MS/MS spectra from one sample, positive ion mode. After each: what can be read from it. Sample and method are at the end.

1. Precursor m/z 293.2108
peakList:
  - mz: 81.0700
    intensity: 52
    ann: "C6H9+"
  - mz: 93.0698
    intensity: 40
    ann: "C7H9+"
  - mz: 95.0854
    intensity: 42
    ann: "C7H11+"
  - mz: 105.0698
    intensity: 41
    ann: "C8H9+"
  - mz: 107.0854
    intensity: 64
    ann: "C8H11+"
  - mz: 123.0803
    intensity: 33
    ann: "C8H11O+"
  - mz: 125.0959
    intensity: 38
    ann: "C8H13O+"
  - mz: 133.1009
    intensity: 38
    ann: "C10H13+"
  - mz: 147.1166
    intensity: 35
    ann: "C11H15+"
  - mz: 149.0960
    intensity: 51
    ann: "C10H13O+"
  - mz: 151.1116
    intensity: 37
    ann: "C10H15O+"
  - mz: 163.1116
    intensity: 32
    ann: "C11H15O+"
  - mz: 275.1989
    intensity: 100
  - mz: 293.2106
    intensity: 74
    ann: "C18H29O3+ (precursor)"
Result: Ion formula C18H29O3+; adduct and structure open. Class: Fatty Acyls. Observed at 239 s.

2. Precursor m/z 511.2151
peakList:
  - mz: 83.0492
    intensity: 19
    ann: "C5H7O+"
  - mz: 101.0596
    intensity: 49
    ann: "C5H9O2+"
  - mz: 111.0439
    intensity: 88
    ann: "C6H7O2+"
  - mz: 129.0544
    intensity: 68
    ann: "C6H9O3+"
  - mz: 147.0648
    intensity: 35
    ann: "C6H11O4+"
  - mz: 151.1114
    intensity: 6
    ann: "C10H15O+"
  - mz: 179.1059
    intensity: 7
    ann: "C11H15O2+"
  - mz: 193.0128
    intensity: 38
    ann: "C9H5O5+"
  - mz: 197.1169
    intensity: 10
    ann: "C11H17O3+"
  - mz: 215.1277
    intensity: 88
    ann: "C11H19O4+"
  - mz: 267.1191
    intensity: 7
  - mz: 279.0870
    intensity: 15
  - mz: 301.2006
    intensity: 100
    ann: "C16H29O5+"
  - mz: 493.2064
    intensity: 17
    ann: "C25H33O10+ (loss of H2O)"
Result: Best ion formula, uncertain: C25H35O11+. Observed at 263 s.

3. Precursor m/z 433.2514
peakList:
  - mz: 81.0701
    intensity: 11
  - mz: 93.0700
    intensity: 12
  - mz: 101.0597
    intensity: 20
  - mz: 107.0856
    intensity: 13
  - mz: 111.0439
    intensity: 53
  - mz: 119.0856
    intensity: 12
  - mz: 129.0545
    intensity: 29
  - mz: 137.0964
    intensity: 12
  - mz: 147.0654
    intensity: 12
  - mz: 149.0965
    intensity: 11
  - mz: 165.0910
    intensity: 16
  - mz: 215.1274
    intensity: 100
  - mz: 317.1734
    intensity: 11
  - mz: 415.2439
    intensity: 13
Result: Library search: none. Formula: undetermined. Low-mass fragments fit 165.0910 C10H13O2+, 147.0654 C6H11O4+, 137.0964 C9H13O+, 129.0545 C6H9O3+, 119.0856 C9H11+, 111.0439 C6H7O2+, 107.0856 C8H11+, 101.0597 C5H9O2+, 93.0700 C7H9+, 81.0701 C6H9+. Observed at 268 s.

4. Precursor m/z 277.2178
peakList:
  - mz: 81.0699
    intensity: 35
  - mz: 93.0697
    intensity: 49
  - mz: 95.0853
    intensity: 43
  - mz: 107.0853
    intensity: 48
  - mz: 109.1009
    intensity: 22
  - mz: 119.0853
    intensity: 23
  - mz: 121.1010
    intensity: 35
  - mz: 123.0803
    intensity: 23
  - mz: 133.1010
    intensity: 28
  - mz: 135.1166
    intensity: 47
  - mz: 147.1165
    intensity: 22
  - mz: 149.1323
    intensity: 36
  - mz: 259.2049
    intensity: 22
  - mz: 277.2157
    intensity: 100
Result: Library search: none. Formula: undetermined. Low-mass fragments fit 149.1323 C11H17+, 147.1165 C11H15+, 135.1166 C10H15+, 133.1010 C10H13+, 123.0803 C8H11O+, 121.1010 C9H13+, 119.0853 C9H11+, 109.1009 C8H13+, 107.0853 C8H11+, 95.0853 C7H11+, 93.0697 C7H9+, 81.0699 C6H9+. Observed at 279 s.

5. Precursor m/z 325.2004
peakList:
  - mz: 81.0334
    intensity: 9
    ann: "C5H5O+"
  - mz: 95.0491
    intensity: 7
    ann: "C6H7O+"
  - mz: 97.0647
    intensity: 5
    ann: "C6H9O+"
  - mz: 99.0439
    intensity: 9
    ann: "C5H7O2+"
  - mz: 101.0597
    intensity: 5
    ann: "C5H9O2+"
  - mz: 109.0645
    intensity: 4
    ann: "C7H9O+"
  - mz: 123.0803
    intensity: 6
    ann: "C8H11O+"
  - mz: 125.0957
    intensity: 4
    ann: "C8H13O+"
  - mz: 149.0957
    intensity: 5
    ann: "C10H13O+"
  - mz: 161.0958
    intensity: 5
    ann: "C11H13O+"
  - mz: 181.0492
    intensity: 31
    ann: "C9H9O4+"
  - mz: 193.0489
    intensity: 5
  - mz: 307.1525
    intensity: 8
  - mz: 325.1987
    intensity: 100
    ann: "C18H29O5+ (precursor)"
Result: Likely formula C18H28O5 ([M+H]+, ion C18H29O5+). A better scan would help confirm this. Observed at 189 s.

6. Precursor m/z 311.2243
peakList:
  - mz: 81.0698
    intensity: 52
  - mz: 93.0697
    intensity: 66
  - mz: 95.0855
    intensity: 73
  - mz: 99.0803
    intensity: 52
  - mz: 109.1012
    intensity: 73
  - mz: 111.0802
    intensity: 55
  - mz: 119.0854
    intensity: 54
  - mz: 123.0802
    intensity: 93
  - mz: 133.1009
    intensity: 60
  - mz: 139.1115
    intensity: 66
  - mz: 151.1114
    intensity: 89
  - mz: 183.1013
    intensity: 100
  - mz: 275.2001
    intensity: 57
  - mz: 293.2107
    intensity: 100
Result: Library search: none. Formula: undetermined. Low-mass fragments fit 133.1009 C10H13+, 119.0854 C9H11+, 111.0802 C7H11O+, 109.1012 C8H13+, 99.0803 C6H11O+, 95.0855 C7H11+, 93.0697 C7H9+, 81.0698 C6H9+. Observed at 272 s.

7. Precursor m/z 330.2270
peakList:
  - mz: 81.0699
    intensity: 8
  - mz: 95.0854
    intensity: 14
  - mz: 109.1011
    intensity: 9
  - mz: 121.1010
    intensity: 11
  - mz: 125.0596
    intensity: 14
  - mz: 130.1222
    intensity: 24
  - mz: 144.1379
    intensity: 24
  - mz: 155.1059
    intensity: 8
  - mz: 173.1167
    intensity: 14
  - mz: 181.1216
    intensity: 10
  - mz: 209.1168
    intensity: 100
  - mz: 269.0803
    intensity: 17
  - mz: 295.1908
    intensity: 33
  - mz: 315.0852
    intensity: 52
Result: Best ion formula, uncertain: C17H32NO5+. Observed at 229 s.

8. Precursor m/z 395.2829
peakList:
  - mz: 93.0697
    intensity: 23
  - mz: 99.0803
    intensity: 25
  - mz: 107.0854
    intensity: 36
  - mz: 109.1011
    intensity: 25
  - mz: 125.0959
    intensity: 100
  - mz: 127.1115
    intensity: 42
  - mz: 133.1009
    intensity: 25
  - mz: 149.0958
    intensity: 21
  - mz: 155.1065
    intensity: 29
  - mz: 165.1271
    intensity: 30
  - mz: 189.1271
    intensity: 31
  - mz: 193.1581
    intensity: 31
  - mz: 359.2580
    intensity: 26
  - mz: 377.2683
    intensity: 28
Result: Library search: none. Formula: undetermined. Low-mass fragments fit 165.1271 C11H17O+, 155.1065 C9H15O2+, 149.0958 C10H13O+, 133.1009 C10H13+, 127.1115 C8H15O+, 125.0959 C8H13O+, 109.1011 C8H13+, 107.0854 C8H11+, 99.0803 C6H11O+, 93.0697 C7H9+. Observed at 268 s.

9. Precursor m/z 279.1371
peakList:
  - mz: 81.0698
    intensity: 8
    ann: "C6H9+"
  - mz: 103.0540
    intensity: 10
    ann: "C8H7+"
  - mz: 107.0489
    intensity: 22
    ann: "C7H7O+"
  - mz: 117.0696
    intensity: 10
    ann: "C9H9+"
  - mz: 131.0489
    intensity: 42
    ann: "C9H7O+"
  - mz: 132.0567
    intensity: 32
    ann: "C9H8O+•"
  - mz: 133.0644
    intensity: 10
    ann: "C9H9O+"
  - mz: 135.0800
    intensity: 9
    ann: "C9H11O+"
  - mz: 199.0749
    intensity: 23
    ann: "C13H11O2+ (loss of C6H8)"
  - mz: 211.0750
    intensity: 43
    ann: "C14H11O2+ (loss of C5H8)"
  - mz: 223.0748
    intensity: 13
    ann: "C15H11O2+ (loss of C4H8)"
  - mz: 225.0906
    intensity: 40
    ann: "C15H13O2+ (loss of C4H6)"
  - mz: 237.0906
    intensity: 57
    ann: "C16H13O2+ (loss of C3H6)"
  - mz: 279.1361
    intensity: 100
    ann: "C19H19O2+ (precursor)"
Result: Likely formula C19H18O2 ([M+H]+, ion C19H19O2+). Observed at 200 s.
Chance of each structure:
- Oc1ccc2cc1Oc1ccc(cc1)CCC=CC=CC2 as [M+H]+ (26%)
- Oc1ccc2cc1Oc1ccc(cc1)CCC=CC(O)CC2 as [M+H-H2O]+ (4%)
- not listed (70%)

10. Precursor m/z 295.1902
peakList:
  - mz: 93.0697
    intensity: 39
    ann: "C7H9+"
  - mz: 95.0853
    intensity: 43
    ann: "C7H11+"
  - mz: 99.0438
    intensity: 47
    ann: "C5H7O2+"
  - mz: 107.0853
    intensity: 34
    ann: "C8H11+"
  - mz: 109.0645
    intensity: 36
    ann: "C7H9O+"
  - mz: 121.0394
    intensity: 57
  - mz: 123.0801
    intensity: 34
    ann: "C8H11O+"
  - mz: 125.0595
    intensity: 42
    ann: "C7H9O2+"
  - mz: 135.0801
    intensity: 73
    ann: "C9H11O+"
  - mz: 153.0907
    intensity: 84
    ann: "C9H13O2+"
  - mz: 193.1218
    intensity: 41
    ann: "C12H17O2+"
  - mz: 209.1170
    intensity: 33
    ann: "C12H17O3+ (loss of C5H10O)"
  - mz: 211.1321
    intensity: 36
    ann: "C12H19O3+ (loss of C5H8O)"
  - mz: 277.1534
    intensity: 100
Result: Likely formula C17H26O4 ([M+H]+, ion C17H27O4+). Observed at 201 s.

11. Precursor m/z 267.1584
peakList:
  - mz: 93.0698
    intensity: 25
    ann: "C7H9+"
  - mz: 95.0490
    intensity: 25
    ann: "C6H7O+"
  - mz: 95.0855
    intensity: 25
    ann: "C7H11+"
  - mz: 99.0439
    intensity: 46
    ann: "C5H7O2+"
  - mz: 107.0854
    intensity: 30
    ann: "C8H11+"
  - mz: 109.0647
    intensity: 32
    ann: "C7H9O+"
  - mz: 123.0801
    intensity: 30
    ann: "C8H11O+"
  - mz: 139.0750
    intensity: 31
    ann: "C8H11O2+"
  - mz: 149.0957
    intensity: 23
    ann: "C10H13O+"
  - mz: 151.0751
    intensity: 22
    ann: "C9H11O2+"
  - mz: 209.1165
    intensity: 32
    ann: "C12H17O3+ (loss of C3H6O)"
  - mz: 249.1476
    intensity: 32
    ann: "C15H21O3+ (loss of H2O)"
  - mz: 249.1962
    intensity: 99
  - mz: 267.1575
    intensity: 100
    ann: "C15H23O4+ (precursor)"
Result: Ion formula C15H23O4+; adduct and structure open. Observed at 205 s.

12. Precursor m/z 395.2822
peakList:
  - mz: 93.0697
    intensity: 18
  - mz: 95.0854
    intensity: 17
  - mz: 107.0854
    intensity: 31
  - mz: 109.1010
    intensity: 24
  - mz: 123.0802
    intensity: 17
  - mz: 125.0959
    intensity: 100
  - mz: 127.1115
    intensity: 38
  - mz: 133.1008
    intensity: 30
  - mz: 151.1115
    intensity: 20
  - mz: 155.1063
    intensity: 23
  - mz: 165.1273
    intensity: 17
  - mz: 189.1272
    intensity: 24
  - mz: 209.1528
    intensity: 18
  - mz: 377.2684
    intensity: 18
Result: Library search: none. Ranked ion formulas (unconfirmed): C20H43O5S+ (91% of fragment height). Low-mass fragments fit 165.1273 C11H17O+, 155.1063 C9H15O2+, 151.1115 C10H15O+, 133.1008 C10H13+, 127.1115 C8H15O+, 125.0959 C8H13O+, 123.0802 C8H11O+, 109.1010 C8H13+, 107.0854 C8H11+, 95.0854 C7H11+, 93.0697 C7H9+. Observed at 275 s.

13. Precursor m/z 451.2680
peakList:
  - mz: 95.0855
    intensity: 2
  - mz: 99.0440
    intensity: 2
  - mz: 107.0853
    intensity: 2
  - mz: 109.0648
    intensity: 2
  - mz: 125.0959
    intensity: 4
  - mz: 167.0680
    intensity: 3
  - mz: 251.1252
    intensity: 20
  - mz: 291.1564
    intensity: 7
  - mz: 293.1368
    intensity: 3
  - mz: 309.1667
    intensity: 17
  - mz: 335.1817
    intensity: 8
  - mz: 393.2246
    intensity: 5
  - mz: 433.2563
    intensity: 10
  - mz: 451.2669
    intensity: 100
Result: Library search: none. Formula: undetermined. Neutral losses: H2O to 433.2563. Low-mass fragments fit 125.0959 C8H13O+, 109.0648 C7H9O+, 107.0853 C8H11+, 99.0440 C5H7O2+, 95.0855 C7H11+. Observed at 248 s.

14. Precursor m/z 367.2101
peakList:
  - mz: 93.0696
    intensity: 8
    ann: "C7H9+"
  - mz: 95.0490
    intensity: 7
    ann: "C6H7O+"
  - mz: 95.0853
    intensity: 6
    ann: "C7H11+"
  - mz: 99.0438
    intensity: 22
    ann: "C5H7O2+"
  - mz: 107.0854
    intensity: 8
    ann: "C8H11+"
  - mz: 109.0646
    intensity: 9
    ann: "C7H9O+"
  - mz: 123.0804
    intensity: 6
    ann: "C8H11O+"
  - mz: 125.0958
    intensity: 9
    ann: "C8H13O+"
  - mz: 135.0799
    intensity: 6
    ann: "C9H11O+"
  - mz: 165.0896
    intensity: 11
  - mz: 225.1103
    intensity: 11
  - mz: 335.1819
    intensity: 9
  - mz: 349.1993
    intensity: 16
    ann: "C20H29O5+ (loss of H2O)"
  - mz: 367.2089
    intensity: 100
    ann: "C20H31O6+ (precursor)"
Result: Best ion formula, uncertain: C20H31O6+. A better scan would help confirm this. Observed at 216 s.

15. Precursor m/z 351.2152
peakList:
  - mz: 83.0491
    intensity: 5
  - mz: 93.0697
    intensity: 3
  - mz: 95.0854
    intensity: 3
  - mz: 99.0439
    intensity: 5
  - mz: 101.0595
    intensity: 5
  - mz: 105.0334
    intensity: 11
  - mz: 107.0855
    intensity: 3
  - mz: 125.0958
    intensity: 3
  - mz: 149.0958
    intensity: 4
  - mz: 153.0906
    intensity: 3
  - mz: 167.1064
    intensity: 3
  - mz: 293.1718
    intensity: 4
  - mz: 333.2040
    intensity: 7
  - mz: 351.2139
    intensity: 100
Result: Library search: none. Formula: undetermined. Neutral losses: H2O to 333.2040. Low-mass fragments fit 149.0958 C10H13O+, 125.0958 C8H13O+, 107.0855 C8H11+, 101.0595 C5H9O2+, 99.0439 C5H7O2+, 95.0854 C7H11+, 93.0697 C7H9+, 83.0491 C5H7O+. Observed at 212 s.

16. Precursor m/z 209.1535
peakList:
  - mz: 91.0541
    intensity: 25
    ann: "C7H7+"
  - mz: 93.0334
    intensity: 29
    ann: "C6H5O+"
  - mz: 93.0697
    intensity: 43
    ann: "C7H9+"
  - mz: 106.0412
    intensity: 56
    ann: "C7H6O+•"
  - mz: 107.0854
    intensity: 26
    ann: "C8H11+"
  - mz: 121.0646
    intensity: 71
    ann: "C8H9O+ (loss of C5H12O)"
  - mz: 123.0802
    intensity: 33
    ann: "C8H11O+ (loss of C5H10O)"
  - mz: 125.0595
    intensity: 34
    ann: "C7H9O2+ (loss of C6H12)"
  - mz: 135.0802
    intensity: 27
    ann: "C9H11O+ (loss of C4H10O)"
  - mz: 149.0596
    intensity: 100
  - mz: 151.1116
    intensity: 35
    ann: "C10H15O+ (loss of C3H6O)"
  - mz: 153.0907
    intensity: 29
    ann: "C9H13O2+ (loss of C4H8)"
  - mz: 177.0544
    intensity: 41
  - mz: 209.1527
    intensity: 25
    ann: "C13H21O2+ (precursor)"
Result: Likely formula C13H20O2 ([M+H]+, ion C13H21O2+). Observed at 227 s.
Chance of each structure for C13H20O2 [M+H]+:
- CC(=O)C=CC12OC1(C)CCCC2(C)C (10%)
- hydroxy-beta-ionone, CC(=O)C=CC1=C(C)CC(O)CC1(C)C (6%)
- not listed (84%)

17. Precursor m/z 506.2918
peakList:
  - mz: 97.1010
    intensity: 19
    ann: "C7H13+"
  - mz: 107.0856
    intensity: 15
    ann: "C8H11+"
  - mz: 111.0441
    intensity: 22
    ann: "C6H7O2+"
  - mz: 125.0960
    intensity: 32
    ann: "C8H13O+"
  - mz: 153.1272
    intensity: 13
    ann: "C10H17O+"
  - mz: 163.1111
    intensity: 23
    ann: "C11H15O+"
  - mz: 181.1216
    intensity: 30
    ann: "C11H17O2+"
  - mz: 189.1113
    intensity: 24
    ann: "C9H17O4+"
  - mz: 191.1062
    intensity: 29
    ann: "C12H15O2+"
  - mz: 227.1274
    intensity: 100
    ann: "C12H19O4+"
  - mz: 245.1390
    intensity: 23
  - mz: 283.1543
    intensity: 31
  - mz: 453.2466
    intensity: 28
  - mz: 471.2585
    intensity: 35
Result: Best ion formula, uncertain: C22H45NNaO10+. This ion alone may not settle the call. Observed at 267 s.

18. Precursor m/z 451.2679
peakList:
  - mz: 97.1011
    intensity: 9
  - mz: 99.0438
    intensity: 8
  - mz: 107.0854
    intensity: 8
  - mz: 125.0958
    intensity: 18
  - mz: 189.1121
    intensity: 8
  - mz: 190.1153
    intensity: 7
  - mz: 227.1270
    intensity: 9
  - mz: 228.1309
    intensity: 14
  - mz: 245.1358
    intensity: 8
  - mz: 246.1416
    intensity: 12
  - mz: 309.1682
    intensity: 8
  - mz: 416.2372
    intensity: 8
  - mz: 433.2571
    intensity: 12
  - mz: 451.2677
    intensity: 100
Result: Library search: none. Formula: undetermined. Neutral losses: H2O to 433.2571. Low-mass fragments fit 125.0958 C8H13O+, 107.0854 C8H11+, 99.0438 C5H7O2+, 97.1011 C7H13+. Observed at 256 s.

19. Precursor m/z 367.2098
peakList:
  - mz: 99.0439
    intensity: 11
    ann: "C5H7O2+"
  - mz: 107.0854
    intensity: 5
    ann: "C8H11+"
  - mz: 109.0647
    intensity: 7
    ann: "C7H9O+"
  - mz: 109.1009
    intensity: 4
    ann: "C8H13+"
  - mz: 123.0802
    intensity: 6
    ann: "C8H11O+"
  - mz: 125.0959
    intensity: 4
    ann: "C8H13O+"
  - mz: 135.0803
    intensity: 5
    ann: "C9H11O+"
  - mz: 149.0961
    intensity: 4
    ann: "C10H13O+"
  - mz: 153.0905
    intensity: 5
    ann: "C9H13O2+"
  - mz: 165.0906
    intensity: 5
    ann: "C10H13O2+"
  - mz: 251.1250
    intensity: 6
    ann: "C12H20NaO4+"
  - mz: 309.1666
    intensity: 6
    ann: "C15H26NaO5+ (loss of C3H6O)"
  - mz: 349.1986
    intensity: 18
    ann: "C18H30NaO5+ (loss of H2O)"
  - mz: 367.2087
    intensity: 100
    ann: "C18H32NaO6+ (precursor)"
Result: Best ion formula, uncertain: C18H32NaO6+. Observed at 210 s.

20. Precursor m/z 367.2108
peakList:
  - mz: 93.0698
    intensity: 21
    ann: "C7H9+"
  - mz: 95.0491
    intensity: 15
    ann: "C6H7O+"
  - mz: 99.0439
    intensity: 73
    ann: "C5H7O2+"
  - mz: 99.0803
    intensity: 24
    ann: "C6H11O+"
  - mz: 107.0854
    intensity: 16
    ann: "C8H11+"
  - mz: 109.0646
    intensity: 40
    ann: "C7H9O+"
  - mz: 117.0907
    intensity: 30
    ann: "C6H13O2+"
  - mz: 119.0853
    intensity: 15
    ann: "C9H11+"
  - mz: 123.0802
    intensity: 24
    ann: "C8H11O+"
  - mz: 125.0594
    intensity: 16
    ann: "C7H9O2+"
  - mz: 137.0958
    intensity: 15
    ann: "C9H13O+"
  - mz: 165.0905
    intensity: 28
    ann: "C10H13O2+"
  - mz: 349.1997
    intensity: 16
    ann: "C20H29O5+ (loss of H2O)"
  - mz: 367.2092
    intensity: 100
    ann: "C20H31O6+ (precursor)"
Result: Ion formula C20H31O6+; adduct and structure open. A better scan would help confirm this. Observed at 222 s.

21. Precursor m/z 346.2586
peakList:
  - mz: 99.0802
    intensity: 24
    ann: "C6H11O+"
  - mz: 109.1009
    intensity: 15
    ann: "C8H13+"
  - mz: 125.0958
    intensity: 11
    ann: "C8H13O+"
  - mz: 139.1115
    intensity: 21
    ann: "C9H15O+"
  - mz: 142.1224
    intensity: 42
    ann: "C8H16NO+"
  - mz: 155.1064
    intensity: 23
    ann: "C9H15O2+"
  - mz: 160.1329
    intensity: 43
    ann: "C8H18NO2+"
  - mz: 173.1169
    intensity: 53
    ann: "C9H17O3+"
  - mz: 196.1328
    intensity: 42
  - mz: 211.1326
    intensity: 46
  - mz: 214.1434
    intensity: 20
    ann: "C11H20NO3+"
  - mz: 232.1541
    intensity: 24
    ann: "C11H22NO4+"
  - mz: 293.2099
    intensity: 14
    ann: "C18H29O3+ (loss of 2 H2O + NH3)"
  - mz: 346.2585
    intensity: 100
    ann: "C18H36NO5+ (precursor)"
Result: Likely formula C18H35NO5 ([M+H]+, ion C18H36NO5+). Observed at 213 s.

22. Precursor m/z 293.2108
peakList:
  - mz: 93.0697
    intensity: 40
    ann: "C7H9+"
  - mz: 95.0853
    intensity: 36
    ann: "C7H11+"
  - mz: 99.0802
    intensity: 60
    ann: "C6H11O+"
  - mz: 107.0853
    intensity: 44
    ann: "C8H11+"
  - mz: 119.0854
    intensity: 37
    ann: "C9H11+"
  - mz: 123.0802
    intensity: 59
    ann: "C8H11O+"
  - mz: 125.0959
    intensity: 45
    ann: "C8H13O+"
  - mz: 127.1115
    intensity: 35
    ann: "C8H15O+"
  - mz: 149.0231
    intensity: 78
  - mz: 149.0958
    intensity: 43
    ann: "C10H13O+"
  - mz: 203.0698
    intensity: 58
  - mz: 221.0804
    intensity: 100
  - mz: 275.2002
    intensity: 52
    ann: "C18H27O2+ (loss of H2O)"
  - mz: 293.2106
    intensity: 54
    ann: "C18H29O3+ (precursor)"
Result: Ion formula C18H29O3+; adduct and structure open. Observed at 233 s.

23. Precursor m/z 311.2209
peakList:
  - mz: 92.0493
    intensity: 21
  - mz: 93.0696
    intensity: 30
    ann: "C7H9+"
  - mz: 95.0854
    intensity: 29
    ann: "C7H11+"
  - mz: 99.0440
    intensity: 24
    ann: "C5H7O2+"
  - mz: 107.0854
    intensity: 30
    ann: "C8H11+"
  - mz: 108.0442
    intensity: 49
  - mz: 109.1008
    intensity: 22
    ann: "C8H13+"
  - mz: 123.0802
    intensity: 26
    ann: "C8H11O+"
  - mz: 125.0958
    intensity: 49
    ann: "C8H13O+"
  - mz: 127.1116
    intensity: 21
    ann: "C8H15O+"
  - mz: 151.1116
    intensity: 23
    ann: "C10H15O+"
  - mz: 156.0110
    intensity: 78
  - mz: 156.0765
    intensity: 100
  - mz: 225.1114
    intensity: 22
    ann: "C12H17O4+ (loss of C6H14)"
Result: Ion formula C18H31O4+; adduct and structure open. A better scan would help confirm this. Observed at 212 s.

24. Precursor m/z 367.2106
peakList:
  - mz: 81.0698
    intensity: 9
    ann: "C6H9+"
  - mz: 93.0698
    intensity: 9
    ann: "C7H9+"
  - mz: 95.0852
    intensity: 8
    ann: "C7H11+"
  - mz: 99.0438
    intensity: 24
    ann: "C5H7O2+"
  - mz: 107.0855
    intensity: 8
    ann: "C8H11+"
  - mz: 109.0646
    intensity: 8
    ann: "C7H9O+"
  - mz: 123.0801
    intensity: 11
    ann: "C8H11O+"
  - mz: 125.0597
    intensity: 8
    ann: "C7H9O2+"
  - mz: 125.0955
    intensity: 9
    ann: "C8H13O+"
  - mz: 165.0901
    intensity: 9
    ann: "C10H13O2+"
  - mz: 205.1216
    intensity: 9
    ann: "C13H17O2+"
  - mz: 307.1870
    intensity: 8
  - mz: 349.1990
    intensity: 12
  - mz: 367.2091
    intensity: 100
    ann: "C20H31O6+ (precursor)"
Result: Likely formula C20H30O6 ([M+H]+, ion C20H31O6+). Observed at 231 s.

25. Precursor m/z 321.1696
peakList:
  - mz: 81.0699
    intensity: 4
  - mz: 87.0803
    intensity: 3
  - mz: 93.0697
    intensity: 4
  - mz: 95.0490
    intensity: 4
    ann: "C6H7O+"
  - mz: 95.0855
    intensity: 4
    ann: "C7H11+"
  - mz: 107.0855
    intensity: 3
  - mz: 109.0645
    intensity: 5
    ann: "C7H9O+"
  - mz: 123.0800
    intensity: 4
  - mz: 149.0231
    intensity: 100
    ann: "C8H5O3+"
  - mz: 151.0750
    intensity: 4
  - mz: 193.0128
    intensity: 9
    ann: "C9H5O5+"
  - mz: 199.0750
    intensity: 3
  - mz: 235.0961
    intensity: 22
    ann: "C13H15O4+ (loss of C5H10O)"
  - mz: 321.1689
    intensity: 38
    ann: "C18H25O5+ (precursor)"
Result: Likely formula C18H24O5 ([M+H]+, ion C18H25O5+). Observed at 261 s.

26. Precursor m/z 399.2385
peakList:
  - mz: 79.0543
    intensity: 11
    ann: "C6H7+"
  - mz: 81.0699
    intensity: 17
    ann: "C6H9+"
  - mz: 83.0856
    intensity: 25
    ann: "C6H11+"
  - mz: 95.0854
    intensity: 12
    ann: "C7H11+"
  - mz: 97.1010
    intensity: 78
    ann: "C7H13+"
  - mz: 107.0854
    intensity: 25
    ann: "C8H11+"
  - mz: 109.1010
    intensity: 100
    ann: "C8H13+"
  - mz: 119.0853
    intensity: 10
    ann: "C9H11+"
  - mz: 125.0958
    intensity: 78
    ann: "C8H13O+"
  - mz: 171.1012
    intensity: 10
    ann: "C9H15O3+"
  - mz: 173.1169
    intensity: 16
    ann: "C9H17O3+"
  - mz: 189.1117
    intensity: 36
    ann: "C9H17O4+"
  - mz: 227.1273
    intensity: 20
    ann: "C12H19O4+"
  - mz: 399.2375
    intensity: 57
    ann: "C21H35O7+ (precursor)"
Result: Likely formula C21H34O7 ([M+H]+, ion C21H35O7+). Observed at 278 s.

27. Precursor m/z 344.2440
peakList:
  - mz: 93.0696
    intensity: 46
    ann: "C7H9+"
  - mz: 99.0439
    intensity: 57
    ann: "C5H7O2+"
  - mz: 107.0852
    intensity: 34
    ann: "C8H11+"
  - mz: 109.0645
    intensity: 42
    ann: "C7H9O+"
  - mz: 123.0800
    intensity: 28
    ann: "C8H11O+"
  - mz: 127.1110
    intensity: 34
    ann: "C8H15O+"
  - mz: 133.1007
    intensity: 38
    ann: "C10H13+"
  - mz: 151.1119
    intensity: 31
    ann: "C10H15O+"
  - mz: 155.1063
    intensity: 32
    ann: "C9H15O2+"
  - mz: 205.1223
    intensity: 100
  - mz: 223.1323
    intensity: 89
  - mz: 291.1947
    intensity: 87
    ann: "C18H27O3+ (loss of 2 H2O + NH3)"
  - mz: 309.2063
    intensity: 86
    ann: "C18H29O4+ (loss of H2O + NH3)"
  - mz: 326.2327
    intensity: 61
    ann: "C18H32NO4+ (loss of H2O)"
Result: Best ion formula, uncertain: C18H34NO5+. Observed at 247 s.

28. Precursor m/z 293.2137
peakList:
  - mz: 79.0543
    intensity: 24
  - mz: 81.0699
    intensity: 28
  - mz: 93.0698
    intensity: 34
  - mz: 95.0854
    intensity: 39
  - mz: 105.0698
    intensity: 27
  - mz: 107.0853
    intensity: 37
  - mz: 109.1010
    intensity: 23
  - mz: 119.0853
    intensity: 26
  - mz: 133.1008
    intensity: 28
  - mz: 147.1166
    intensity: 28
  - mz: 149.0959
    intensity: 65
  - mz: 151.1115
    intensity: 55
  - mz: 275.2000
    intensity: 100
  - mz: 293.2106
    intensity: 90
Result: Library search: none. Formula: undetermined. Low-mass fragments fit 93.0698 C7H9+, 81.0699 C6H9+, 79.0543 C6H7+. Observed at 273 s.

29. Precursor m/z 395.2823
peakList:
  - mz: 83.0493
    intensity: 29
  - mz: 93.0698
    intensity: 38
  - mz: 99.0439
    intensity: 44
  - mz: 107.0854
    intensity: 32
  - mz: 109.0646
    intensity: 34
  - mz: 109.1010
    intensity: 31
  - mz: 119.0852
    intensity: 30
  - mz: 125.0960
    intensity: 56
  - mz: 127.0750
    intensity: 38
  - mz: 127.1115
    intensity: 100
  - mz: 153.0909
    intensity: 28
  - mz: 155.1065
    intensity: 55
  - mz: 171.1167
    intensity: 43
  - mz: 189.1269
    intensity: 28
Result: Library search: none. Ranked ion formulas (unconfirmed): C20H43O5S+ (96% of fragment height). Low-mass fragments fit 171.1167 C13H15+, 155.1065 C9H15O2+, 153.0909 C9H13O2+, 127.1115 C8H15O+, 127.0750 C7H11O2+, 125.0960 C8H13O+, 119.0852 C9H11+, 109.1010 C8H13+, 109.0646 C7H9O+, 107.0854 C8H11+, 99.0439 C5H7O2+, 93.0698 C7H9+, 83.0493 C5H7O+. Observed at 251 s.

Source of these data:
Study organism: Homo sapiens
Acquired on: Q Exactive
Study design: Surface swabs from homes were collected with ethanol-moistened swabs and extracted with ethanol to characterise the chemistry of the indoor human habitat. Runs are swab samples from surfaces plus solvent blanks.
Material: surface swab
Extract: ethanol
Setting: house
Title: Homechem LCMS data
Keywords: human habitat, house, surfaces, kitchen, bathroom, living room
